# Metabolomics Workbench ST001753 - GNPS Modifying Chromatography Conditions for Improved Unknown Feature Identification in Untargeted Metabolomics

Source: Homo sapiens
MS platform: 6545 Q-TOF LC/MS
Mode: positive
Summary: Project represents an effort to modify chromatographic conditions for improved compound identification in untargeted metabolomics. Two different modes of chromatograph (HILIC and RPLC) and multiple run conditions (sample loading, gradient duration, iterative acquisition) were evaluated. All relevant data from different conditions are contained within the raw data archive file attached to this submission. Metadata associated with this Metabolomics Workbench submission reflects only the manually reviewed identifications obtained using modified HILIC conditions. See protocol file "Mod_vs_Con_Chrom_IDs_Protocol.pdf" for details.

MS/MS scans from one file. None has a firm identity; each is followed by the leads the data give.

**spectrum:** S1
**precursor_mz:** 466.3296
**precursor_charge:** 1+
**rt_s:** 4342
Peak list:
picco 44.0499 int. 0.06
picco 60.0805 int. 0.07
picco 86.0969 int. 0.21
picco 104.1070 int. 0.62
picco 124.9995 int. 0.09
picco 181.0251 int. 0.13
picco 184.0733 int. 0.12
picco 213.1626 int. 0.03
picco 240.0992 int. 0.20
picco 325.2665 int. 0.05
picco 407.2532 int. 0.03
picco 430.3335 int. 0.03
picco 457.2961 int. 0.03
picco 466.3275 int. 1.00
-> Tentatively the lipid LPC O-15:1 (C23H48NO6P, [M+H]+). (p = 0.53).
Peak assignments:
- 44.0499 C2H6N+
- 60.0805 C3H10N+
- 86.0969 C5H12N+
- 104.1070 C5H14NO+
- 124.9995 C2H6O4P+
- 181.0251 C5H10O5P+
- 184.0733 C5H15NO4P+
- 213.1626 C16H21+
- 240.0992 C8H19NO5P+
- 407.2532 C20H40O6P+ (C3H9N lost)
- 466.3275 C23H49NO6P+ precursor

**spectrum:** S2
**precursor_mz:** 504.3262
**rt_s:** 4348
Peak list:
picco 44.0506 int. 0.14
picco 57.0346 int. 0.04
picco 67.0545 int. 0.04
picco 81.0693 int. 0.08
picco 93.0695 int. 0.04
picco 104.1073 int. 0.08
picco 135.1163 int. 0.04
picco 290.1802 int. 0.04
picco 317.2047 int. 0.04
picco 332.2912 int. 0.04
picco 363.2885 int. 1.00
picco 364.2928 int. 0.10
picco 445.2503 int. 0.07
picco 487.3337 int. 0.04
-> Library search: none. Formula: undetermined. By mass alone: 104.1073 C5H14NO+, 81.0693 C6H9+.

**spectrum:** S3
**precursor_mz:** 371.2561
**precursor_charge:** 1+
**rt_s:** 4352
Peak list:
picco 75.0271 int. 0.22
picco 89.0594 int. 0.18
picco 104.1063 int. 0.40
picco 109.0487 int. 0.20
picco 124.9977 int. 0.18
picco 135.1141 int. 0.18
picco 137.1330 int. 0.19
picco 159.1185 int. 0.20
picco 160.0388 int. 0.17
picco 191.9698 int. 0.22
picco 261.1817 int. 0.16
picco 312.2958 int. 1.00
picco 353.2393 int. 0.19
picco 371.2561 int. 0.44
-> Ion formula probably C24H35O3+. A better scan would help confirm this. Some main peaks are unassigned, so the spectrum may be mixed.

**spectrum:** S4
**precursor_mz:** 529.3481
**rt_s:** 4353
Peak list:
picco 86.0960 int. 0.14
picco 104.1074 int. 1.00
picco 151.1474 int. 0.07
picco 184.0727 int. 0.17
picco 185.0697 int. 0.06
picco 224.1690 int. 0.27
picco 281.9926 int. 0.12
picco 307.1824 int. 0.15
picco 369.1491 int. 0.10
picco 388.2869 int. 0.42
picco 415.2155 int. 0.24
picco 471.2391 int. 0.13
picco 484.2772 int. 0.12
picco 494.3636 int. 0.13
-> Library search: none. Formula: undetermined. By mass alone: 151.1474 C11H19+, 104.1074 C5H14NO+, 86.0960 C5H12N+. Often a marker: 104.1074 (choline); isomers are possible.

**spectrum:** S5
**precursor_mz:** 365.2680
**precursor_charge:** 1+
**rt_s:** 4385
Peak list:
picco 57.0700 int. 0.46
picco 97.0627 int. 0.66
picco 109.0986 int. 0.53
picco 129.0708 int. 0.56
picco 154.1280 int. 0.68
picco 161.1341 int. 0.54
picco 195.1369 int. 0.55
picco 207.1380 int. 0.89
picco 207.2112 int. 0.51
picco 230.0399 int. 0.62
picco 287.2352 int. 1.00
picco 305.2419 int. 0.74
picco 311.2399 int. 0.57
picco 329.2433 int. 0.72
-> The ion is C22H37O4+. Some main peaks are unassigned, so the spectrum may be mixed.

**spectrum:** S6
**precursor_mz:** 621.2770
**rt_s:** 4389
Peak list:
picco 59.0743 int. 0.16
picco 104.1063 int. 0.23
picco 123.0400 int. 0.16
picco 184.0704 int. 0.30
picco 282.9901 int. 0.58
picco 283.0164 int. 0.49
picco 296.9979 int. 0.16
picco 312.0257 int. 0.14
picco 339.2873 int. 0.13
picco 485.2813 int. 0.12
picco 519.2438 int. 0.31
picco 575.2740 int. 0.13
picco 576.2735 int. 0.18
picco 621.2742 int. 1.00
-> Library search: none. Formula: undetermined. Precursor loses CH2O2 to 575.2740. By mass alone: 104.1063 C5H14NO+. Often a marker: 104.1063 (choline); isomers are possible.

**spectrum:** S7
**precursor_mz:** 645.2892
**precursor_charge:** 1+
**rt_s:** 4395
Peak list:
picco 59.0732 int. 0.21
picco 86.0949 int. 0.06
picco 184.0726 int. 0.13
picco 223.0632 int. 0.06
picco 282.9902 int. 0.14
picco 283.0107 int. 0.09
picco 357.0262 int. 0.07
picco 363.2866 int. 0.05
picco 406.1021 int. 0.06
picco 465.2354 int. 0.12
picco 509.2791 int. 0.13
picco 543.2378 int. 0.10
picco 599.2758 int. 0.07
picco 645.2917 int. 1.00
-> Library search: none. Formula: undetermined.

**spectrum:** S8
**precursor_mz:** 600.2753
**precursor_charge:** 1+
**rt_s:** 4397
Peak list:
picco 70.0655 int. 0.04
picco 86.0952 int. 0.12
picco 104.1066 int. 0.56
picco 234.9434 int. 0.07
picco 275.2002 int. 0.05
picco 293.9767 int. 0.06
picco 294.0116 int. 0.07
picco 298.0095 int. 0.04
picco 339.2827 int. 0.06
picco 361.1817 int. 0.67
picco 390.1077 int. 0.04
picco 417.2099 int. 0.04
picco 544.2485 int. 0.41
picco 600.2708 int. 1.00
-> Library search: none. Formula: undetermined. By mass alone: 104.1066 C5H14NO+, 70.0655 C4H8N+. Often a marker: 104.1066 (choline); isomers are possible.

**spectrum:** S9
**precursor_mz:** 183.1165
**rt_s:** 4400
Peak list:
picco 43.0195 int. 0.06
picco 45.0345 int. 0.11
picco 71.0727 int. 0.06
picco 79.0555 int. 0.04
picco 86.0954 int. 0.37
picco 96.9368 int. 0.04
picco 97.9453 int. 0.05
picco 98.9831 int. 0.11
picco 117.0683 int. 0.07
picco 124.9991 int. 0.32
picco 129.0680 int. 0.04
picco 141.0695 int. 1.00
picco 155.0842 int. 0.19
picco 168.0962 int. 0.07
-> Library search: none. Formula: undetermined. Precursor loses C3H6 to 141.0695. By mass alone: 141.0695 C11H9+.

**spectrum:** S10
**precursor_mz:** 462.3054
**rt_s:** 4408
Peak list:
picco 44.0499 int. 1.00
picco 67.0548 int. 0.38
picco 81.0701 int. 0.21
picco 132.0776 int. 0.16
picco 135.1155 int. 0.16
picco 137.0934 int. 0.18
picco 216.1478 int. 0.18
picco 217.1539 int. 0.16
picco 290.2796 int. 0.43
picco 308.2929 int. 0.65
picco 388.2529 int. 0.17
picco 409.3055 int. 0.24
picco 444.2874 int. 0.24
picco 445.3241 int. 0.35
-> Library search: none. Formula: undetermined. By mass alone: 81.0701 C6H9+, 67.0548 C5H7+, 44.0499 C2H6N+.

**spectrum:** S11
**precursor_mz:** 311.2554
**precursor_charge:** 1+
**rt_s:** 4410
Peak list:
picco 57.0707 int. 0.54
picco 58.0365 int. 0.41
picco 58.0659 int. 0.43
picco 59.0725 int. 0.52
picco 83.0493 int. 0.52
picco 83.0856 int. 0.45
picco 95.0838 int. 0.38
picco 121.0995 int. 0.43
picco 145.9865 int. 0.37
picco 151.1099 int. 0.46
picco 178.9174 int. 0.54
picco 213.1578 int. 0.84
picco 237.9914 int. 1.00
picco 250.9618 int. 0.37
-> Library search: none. Formula: undetermined. By mass alone: 83.0856 C6H11+, 83.0493 C5H7O+.

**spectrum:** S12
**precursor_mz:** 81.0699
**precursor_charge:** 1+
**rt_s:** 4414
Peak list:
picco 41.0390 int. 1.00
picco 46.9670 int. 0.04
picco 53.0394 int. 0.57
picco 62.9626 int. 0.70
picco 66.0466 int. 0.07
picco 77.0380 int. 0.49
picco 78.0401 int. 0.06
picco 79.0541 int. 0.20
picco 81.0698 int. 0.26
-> Possibly a dimer of the ion at 41.0390. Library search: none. Formula: undetermined. Precursor loses C2H4 to 53.0394. By mass alone: 79.0541 C6H7+, 41.0390 C3H5+.

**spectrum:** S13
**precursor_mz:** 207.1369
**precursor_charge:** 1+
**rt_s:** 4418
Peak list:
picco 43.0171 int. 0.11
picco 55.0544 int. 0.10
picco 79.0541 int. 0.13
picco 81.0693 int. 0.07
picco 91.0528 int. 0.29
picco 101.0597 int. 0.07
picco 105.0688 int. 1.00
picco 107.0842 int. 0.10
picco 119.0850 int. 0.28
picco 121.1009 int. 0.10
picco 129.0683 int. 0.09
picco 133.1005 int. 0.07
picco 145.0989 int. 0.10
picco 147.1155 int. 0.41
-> Ion formula probably C13H19O2+. This spectrum alone may not be enough to confirm it. (p = 0.70).
Peak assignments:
- 43.0171 C2H3O+
- 55.0544 C4H7+
- 79.0541 C6H7+
- 81.0693 C6H9+
- 101.0597 C5H9O2+
- 105.0688 C8H9+
- 119.0850 C9H11+ (C4H8O2 lost)
- 121.1009 C9H13+ (C4H6O2 lost)
- 133.1005 C10H13+ (C3H6O2 lost)

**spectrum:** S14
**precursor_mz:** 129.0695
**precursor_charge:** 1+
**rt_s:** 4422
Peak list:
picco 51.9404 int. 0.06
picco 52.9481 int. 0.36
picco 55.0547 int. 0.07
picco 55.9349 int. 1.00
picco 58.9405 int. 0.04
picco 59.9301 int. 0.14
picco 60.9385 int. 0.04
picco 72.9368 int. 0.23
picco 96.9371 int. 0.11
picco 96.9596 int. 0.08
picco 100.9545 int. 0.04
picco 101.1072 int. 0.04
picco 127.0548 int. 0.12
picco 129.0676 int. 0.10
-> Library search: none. Formula: undetermined. By mass alone: 127.0548 C10H7+, 55.0547 C4H7+.

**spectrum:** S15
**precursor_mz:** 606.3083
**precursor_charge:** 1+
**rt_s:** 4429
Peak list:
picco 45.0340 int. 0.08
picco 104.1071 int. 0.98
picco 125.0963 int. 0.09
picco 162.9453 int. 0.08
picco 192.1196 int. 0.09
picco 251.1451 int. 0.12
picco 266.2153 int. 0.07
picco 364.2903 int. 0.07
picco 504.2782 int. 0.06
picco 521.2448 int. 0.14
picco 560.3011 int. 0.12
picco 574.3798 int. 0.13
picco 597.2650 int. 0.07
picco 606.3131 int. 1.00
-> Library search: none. Formula: undetermined. By mass alone: 125.0963 C8H13O+, 104.1071 C5H14NO+, 45.0340 C2H5O+. Often a marker: 104.1071 (choline); isomers are possible.

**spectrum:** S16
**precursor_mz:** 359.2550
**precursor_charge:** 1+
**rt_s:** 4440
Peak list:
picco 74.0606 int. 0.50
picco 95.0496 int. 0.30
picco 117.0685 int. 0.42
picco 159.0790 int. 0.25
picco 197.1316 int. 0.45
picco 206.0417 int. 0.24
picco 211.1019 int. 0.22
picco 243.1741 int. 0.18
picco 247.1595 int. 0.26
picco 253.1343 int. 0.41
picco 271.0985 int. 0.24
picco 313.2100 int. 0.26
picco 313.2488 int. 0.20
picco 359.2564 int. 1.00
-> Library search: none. Formula: undetermined. By mass alone: 95.0496 C6H7O+, 74.0606 C3H8NO+.

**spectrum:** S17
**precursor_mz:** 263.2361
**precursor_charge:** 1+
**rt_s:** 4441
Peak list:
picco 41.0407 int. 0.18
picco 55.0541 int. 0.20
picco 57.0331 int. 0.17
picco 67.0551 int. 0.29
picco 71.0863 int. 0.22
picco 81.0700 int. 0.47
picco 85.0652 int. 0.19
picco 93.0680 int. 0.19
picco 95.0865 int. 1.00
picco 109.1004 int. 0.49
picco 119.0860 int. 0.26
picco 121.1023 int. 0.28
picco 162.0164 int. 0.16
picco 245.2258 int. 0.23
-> The ion is C18H31O+. (p = 1.00).
Peak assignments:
- 55.0541 C4H7+
- 57.0331 C3H5O+
- 67.0551 C5H7+
- 71.0863 C5H11+
- 81.0700 C6H9+
- 85.0652 C5H9O+
- 109.1004 C8H13+
- 119.0860 C9H11+
- 245.2258 C18H29+ (H2O lost)

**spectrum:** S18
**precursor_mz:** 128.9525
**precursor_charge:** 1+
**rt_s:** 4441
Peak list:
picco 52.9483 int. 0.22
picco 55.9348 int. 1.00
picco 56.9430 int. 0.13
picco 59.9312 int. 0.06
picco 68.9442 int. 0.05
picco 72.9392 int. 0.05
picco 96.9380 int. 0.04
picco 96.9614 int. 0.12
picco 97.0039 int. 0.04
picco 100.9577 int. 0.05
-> Reads as inorganic or metal-containing ion. (p = 0.80)

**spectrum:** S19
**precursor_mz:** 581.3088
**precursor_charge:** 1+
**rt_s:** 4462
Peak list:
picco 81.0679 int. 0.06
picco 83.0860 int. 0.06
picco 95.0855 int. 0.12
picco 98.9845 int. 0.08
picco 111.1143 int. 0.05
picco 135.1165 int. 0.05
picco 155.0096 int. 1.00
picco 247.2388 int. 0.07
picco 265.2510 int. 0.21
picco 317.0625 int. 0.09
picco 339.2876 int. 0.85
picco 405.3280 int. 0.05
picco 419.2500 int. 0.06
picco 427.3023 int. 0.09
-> Tentatively the lipid LPI 18:1 (C27H51O12P, [M+H-H2O]+). (p = 0.53).
Peak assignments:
- 83.0860 C6H11+
- 95.0855 C7H11+
- 98.9845 H4O4P+
- 135.1165 C10H15+
- 155.0096 C3H8O5P+
- 265.2510 C18H33O+
- 317.0625 C9H18O10P+
- 339.2876 C21H39O3+

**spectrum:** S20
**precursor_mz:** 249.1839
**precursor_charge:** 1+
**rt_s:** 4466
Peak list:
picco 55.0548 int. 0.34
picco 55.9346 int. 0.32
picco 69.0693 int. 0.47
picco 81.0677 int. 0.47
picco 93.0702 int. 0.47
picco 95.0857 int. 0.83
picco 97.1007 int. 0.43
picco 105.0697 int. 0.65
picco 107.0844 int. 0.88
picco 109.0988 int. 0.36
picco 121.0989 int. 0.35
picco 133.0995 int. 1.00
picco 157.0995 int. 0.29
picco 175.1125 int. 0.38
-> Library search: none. Formula: undetermined. By mass alone: 105.0697 C8H9+, 97.1007 C7H13+, 95.0857 C7H11+, 93.0702 C7H9+, 69.0693 C5H9+, 55.0548 C4H7+.

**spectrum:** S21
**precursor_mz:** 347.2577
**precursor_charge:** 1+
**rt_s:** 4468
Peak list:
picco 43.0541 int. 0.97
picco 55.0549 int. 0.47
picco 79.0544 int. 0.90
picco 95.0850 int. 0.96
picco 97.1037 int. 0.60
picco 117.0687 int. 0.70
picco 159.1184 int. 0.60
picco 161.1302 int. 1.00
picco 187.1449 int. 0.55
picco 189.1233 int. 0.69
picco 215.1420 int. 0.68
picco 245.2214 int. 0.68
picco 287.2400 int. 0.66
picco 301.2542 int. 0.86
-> Ion formula probably C22H35O3+. Some main peaks are unassigned, so the spectrum may be mixed.

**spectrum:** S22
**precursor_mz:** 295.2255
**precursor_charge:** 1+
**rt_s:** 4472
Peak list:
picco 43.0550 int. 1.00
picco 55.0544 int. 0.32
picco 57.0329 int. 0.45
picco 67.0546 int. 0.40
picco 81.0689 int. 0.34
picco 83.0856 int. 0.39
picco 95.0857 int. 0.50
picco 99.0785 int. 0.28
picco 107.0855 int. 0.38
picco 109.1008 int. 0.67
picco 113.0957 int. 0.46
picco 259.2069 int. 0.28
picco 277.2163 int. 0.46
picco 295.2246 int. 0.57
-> C18H31O3+; most likely C18H30O3 as [M+H]+. No structure assigned. (p = 0.71).
Peak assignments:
- 43.0550 C3H7+
- 55.0544 C4H7+
- 57.0329 C3H5O+
- 67.0546 C5H7+
- 81.0689 C6H9+
- 83.0856 C6H11+
- 95.0857 C7H11+
- 107.0855 C8H11+
- 109.1008 C8H13+
- 113.0957 C7H13O+
- 277.2163 C18H29O2+ (H2O lost)
- 295.2246 C18H31O3+ precursor

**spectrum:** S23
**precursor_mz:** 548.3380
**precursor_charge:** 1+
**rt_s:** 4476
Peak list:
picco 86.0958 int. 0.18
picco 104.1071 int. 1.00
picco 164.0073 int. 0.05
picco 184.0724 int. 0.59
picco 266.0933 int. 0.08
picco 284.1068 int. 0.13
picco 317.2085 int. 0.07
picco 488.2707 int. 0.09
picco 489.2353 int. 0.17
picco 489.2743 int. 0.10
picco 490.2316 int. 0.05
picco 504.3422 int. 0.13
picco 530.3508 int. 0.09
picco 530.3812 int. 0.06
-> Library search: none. Formula: undetermined. By mass alone: 104.1071 C5H14NO+, 86.0958 C5H12N+. Often a marker: 104.1071 (choline); isomers are possible.

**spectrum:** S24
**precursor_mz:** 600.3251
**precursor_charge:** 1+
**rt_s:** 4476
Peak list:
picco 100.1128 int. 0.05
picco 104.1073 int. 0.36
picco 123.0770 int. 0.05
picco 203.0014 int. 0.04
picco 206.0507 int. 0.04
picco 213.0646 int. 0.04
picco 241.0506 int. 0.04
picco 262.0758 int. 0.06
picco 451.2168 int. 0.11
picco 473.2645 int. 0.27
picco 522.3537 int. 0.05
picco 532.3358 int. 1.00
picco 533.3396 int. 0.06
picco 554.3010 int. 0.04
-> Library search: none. Formula: undetermined. By mass alone: 104.1073 C5H14NO+, 100.1128 C6H14N+. Often a marker: 104.1073 (choline); isomers are possible.

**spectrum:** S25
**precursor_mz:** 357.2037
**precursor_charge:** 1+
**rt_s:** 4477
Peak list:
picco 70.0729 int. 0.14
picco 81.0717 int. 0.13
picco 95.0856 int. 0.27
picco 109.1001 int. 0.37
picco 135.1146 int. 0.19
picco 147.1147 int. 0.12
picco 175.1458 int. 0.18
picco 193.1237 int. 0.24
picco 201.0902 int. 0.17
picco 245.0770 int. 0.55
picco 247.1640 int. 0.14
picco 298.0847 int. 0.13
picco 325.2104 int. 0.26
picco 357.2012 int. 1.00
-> Ion formula probably C20H30NaO4+. This spectrum alone may not be enough to confirm it. (p = 0.55).
Peak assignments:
- 95.0856 C7H11+
- 109.1001 C8H13+
- 201.0902 C13H13O2+
- 245.0770 C12H14NaO4+
- 357.2012 C20H30NaO4+ precursor

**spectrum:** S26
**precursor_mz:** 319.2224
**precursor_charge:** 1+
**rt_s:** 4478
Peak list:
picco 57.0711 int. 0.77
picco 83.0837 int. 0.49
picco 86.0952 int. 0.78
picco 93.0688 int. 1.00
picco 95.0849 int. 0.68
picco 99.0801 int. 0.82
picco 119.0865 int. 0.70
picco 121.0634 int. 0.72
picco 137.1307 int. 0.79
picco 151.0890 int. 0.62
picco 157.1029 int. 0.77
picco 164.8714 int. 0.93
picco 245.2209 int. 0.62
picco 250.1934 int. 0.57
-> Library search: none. Formula: undetermined. By mass alone: 95.0849 C7H11+.

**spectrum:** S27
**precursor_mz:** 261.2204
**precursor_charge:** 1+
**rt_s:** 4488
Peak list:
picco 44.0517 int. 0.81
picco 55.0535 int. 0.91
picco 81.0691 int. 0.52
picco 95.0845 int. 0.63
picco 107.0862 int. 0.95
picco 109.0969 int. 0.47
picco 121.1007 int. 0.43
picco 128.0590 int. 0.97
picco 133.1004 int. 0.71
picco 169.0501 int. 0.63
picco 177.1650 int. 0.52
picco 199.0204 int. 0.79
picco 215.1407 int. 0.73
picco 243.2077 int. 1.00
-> The ion is C18H29O+.

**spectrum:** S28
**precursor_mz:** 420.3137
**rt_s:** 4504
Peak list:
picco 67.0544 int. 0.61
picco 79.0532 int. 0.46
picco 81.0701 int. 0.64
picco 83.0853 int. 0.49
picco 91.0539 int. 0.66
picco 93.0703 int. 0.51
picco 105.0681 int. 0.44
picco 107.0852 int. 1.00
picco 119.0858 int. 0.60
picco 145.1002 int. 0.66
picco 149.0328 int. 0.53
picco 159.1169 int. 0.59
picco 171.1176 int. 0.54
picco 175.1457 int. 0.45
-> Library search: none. Tentative formulas, best first: C22H46NO4S+, score 0.22. By mass alone: 159.1169 C12H15+, 145.1002 C11H13+, 119.0858 C9H11+, 107.0852 C8H11+, 93.0703 C7H9+, 91.0539 C7H7+, 83.0853 C6H11+, 81.0701 C6H9+, 67.0544 C5H7+. Often a marker: 91.0539 (benzyl or tropylium); isomers are possible.

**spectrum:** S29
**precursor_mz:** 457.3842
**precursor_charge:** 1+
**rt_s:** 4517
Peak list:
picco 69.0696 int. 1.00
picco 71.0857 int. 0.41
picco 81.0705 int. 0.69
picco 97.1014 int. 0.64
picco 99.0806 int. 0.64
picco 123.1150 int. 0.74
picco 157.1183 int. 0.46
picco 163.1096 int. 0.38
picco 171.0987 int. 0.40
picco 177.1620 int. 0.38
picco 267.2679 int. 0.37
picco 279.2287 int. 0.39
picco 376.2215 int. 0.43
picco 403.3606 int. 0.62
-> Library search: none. Formula: undetermined. By mass alone: 99.0806 C6H11O+, 97.1014 C7H13+, 81.0705 C6H9+, 71.0857 C5H11+, 69.0696 C5H9+.
